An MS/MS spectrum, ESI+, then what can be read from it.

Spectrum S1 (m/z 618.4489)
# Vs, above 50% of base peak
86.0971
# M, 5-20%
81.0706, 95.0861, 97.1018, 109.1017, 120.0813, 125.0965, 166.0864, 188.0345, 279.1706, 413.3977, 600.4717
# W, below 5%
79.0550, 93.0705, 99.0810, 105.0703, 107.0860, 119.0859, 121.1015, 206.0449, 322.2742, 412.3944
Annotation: Small ions: 125.0965 C8H13O+, 120.0813 C8H10N+, 95.0861 C7H11+, 86.0971 C5H12N+, 81.0706 C6H9+. Commonly read as 86.0971 (leucine or isoleucine immonium), though other structures fit. Formula candidates: C35H60N3O6+ (score 0.15, explains 96%). Observed at 10.3 min.

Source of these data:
Species: Mus musculus
Mass spectrometer: Q Exactive
Preparation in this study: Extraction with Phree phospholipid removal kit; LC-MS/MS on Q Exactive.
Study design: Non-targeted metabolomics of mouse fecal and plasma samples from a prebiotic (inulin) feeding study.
This injection: treatment: inulin prebiotic; extract: Phree phospholipid removal kit; material: feces
Dataset: Plasma and Fecal Samples
Repository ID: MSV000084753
